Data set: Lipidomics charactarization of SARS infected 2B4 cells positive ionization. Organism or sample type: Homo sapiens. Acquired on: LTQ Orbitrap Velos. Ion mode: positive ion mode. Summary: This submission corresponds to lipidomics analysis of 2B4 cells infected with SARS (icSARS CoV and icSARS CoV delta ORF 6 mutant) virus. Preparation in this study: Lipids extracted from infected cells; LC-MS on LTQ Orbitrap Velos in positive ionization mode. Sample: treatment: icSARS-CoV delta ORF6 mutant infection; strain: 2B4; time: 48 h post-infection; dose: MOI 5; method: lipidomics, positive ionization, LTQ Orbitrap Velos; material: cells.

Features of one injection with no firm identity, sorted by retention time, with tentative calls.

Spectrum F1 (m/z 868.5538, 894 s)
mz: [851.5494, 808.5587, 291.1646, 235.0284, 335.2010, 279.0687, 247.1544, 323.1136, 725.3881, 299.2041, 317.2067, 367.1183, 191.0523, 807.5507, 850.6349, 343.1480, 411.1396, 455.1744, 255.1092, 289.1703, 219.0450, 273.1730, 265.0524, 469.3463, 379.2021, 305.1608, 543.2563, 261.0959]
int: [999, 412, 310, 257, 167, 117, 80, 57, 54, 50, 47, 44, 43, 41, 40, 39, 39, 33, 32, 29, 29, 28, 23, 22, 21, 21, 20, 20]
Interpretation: Ion formula C43H82NO16+; adduct and structure open. A better scan would help confirm this.

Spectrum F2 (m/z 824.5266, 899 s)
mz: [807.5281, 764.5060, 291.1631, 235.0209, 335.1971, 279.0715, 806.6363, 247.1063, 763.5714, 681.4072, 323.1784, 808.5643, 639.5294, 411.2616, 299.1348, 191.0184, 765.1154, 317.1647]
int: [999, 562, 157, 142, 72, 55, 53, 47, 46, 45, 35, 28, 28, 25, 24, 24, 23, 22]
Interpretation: Ion formula C41H78NO15+; adduct and structure open. A better scan would help confirm this. Confidence 0.93.
Peak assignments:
  235.0209: C11H7O6+
  335.1971: C23H27O2+
  807.5281: C41H77NO14+•

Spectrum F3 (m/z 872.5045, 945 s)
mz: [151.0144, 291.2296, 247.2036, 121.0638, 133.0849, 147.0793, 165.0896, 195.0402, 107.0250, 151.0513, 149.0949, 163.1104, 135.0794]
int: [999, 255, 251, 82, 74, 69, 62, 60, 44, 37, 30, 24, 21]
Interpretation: Best ion formula, uncertain: C48H74NO13+. A better scan would help confirm this. Some main peaks are unassigned, so the spectrum may be mixed.

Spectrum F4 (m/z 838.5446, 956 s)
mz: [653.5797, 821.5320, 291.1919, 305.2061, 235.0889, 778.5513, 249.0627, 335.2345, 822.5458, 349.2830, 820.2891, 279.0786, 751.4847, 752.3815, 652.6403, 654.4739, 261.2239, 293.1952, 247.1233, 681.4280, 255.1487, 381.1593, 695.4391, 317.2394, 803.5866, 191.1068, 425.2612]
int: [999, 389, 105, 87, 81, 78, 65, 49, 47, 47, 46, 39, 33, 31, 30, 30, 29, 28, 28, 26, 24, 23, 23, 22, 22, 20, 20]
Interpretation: Best ion formula, uncertain: C42H80NO15+. A better scan would help confirm this.

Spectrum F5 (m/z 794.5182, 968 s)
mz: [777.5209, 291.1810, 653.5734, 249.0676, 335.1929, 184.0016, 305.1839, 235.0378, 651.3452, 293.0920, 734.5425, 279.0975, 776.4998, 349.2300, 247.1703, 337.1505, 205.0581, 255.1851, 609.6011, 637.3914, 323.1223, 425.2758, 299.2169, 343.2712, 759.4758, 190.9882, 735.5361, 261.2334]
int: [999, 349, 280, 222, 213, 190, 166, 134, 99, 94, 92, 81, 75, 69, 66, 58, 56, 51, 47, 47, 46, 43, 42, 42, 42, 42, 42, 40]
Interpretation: Ion formula C40H76NO14+; adduct and structure open. A better scan would help confirm this.

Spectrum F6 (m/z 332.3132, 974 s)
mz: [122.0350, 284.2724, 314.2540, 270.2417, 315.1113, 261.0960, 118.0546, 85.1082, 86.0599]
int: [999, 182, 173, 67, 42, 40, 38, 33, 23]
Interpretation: Ion formula C19H42NO3+; adduct and structure open. A better scan would help confirm this.

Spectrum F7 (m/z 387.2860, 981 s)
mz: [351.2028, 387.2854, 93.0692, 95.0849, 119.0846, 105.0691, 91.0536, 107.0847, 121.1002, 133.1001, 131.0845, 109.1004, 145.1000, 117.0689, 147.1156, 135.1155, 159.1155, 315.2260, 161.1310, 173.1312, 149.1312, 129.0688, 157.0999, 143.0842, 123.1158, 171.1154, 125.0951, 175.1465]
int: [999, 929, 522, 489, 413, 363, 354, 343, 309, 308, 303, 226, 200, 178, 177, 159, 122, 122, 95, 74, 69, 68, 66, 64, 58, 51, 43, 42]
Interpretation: Ion formula C25H39O3+; adduct and structure open. Confidence 0.99.
Peak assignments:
  91.0536: C7H7+
  93.0692: C7H9+
  95.0849: C7H11+
  105.0691: C8H9+
  107.0847: C8H11+
  109.1004: C8H13+
  117.0689: C9H9+
  119.0846: C9H11+
  121.1002: C9H13+
  123.1158: C9H15+
  125.0951: C8H13O+
  129.0688: C10H9+
  131.0845: C10H11+
  133.1001: C10H13+
  135.1155: C10H15+
  143.0842: C11H11+
  145.1000: C11H13+
  147.1156: C11H15+
  149.1312: C11H17+
  157.0999: C12H13+
  159.1155: C12H15+
  161.1310: C12H17+
  171.1154: C13H15+
  173.1312: C13H17+
  175.1465: C13H19+
  387.2854: precursor

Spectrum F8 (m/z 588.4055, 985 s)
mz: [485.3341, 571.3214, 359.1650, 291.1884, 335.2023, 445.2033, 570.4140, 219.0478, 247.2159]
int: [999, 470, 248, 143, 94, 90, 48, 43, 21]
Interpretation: Best ion formula, uncertain: C31H58NO9+. A better scan would help confirm this.

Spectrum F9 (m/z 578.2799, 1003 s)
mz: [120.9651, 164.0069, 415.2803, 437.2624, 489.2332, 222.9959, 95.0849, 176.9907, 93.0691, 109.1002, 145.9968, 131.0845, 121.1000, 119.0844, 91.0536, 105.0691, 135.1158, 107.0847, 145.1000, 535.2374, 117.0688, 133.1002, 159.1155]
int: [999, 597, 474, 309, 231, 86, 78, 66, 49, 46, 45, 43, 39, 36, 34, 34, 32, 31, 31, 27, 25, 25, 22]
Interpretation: Ion formula C28H46NNaO8P+; adduct and structure open. Likely class: Glycerophospholipids. Confidence 0.98.
Peak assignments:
  93.0691: C7H9+
  95.0849: C7H11+
  109.1002: C8H13+
  131.0845: C10H11+
  145.9968: C2H6NNaO3P+
  164.0069: C2H8NNaO4P+
  176.9907: C3H7NaO5P+
  222.9959: C4H9NaO7P+
  415.2803: C26H39O4+
  437.2624: C26H38NaO4+
  489.2332: C25H39NaO6P+ loss of C3H7NO2

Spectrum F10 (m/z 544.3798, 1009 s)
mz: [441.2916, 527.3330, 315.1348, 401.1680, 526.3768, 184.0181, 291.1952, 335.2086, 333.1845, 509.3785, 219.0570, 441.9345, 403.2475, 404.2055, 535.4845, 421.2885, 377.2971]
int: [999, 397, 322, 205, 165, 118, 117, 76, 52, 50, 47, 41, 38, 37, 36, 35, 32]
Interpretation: Best ion formula, uncertain: C29H54NO8+. A better scan would help confirm this.

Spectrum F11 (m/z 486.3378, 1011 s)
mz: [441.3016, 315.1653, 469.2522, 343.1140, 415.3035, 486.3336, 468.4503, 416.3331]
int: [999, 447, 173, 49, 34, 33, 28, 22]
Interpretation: Ion formula C26H48NO7+; adduct and structure open. A better scan would help confirm this. Some main peaks are unassigned, so the spectrum may be mixed.

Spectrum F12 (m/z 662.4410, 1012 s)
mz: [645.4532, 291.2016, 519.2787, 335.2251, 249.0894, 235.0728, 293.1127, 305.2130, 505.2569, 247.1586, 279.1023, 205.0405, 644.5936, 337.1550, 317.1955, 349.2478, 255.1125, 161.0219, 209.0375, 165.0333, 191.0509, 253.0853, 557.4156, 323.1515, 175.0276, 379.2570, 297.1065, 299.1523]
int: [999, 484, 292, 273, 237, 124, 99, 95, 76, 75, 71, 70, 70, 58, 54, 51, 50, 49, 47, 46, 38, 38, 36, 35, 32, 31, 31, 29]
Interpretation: Ion formula C34H64NO11+; adduct and structure open. A better scan would help confirm this.

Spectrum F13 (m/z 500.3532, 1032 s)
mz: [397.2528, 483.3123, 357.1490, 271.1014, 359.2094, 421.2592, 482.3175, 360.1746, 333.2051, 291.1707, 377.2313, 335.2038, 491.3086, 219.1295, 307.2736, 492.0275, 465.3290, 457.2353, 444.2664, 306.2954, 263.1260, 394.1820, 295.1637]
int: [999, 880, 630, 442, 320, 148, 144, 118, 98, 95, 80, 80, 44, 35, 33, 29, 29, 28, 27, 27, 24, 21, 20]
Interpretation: Ion formula C27H50NO7+; adduct and structure open. A better scan would help confirm this. Some main peaks are unassigned, so the spectrum may be mixed.

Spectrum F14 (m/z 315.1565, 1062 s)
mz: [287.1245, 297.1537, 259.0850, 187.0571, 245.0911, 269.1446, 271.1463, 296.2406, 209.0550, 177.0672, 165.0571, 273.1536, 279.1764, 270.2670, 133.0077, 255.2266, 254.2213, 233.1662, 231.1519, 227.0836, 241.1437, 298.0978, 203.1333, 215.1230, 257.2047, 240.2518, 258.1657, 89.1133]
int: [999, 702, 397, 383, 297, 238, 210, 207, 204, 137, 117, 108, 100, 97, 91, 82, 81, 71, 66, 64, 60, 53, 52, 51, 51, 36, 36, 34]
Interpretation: Best ion formula, uncertain: C19H23O4+.

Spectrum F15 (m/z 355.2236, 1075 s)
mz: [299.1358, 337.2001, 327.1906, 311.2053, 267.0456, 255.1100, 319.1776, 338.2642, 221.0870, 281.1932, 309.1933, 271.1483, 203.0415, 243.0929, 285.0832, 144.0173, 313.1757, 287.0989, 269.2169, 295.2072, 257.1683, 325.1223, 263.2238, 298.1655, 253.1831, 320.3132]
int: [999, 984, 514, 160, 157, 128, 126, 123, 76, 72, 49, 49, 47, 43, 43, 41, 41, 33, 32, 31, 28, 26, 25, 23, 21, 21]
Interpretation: Best ion formula, uncertain: C23H31O3+. A better scan would help confirm this. Some main peaks are unassigned, so the spectrum may be mixed.

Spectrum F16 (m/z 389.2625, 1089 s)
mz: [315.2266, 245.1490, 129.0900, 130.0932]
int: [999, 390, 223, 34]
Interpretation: Candidate ion formulas, none certain: C22H38NaO4+, score 0.11. By mass alone: 129.0900 C7H13O2+.

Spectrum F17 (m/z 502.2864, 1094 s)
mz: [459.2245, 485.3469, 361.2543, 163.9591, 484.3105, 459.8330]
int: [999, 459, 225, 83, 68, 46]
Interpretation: Ion formula C23H46NNaO7P+; adduct and structure open. A better scan would help confirm this. Some main peaks are unassigned, so the spectrum may be mixed.

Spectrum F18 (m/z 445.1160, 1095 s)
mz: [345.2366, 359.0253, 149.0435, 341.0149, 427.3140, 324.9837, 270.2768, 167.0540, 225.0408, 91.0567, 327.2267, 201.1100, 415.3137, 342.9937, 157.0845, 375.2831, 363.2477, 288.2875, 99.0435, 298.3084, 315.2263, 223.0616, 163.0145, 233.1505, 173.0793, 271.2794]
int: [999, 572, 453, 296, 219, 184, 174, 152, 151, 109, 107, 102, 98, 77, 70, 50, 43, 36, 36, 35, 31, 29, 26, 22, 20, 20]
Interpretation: Likely siloxane background ion. Confidence 0.95.

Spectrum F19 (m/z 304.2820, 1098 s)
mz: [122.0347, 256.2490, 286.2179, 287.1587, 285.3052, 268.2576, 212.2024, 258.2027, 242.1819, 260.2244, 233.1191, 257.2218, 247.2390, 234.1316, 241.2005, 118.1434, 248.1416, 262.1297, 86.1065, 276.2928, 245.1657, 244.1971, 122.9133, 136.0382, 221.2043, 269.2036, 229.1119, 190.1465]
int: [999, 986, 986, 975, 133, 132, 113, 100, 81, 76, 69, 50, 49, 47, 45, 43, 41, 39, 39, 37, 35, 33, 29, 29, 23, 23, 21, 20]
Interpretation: Best ion formula, uncertain: C17H38NO3+.
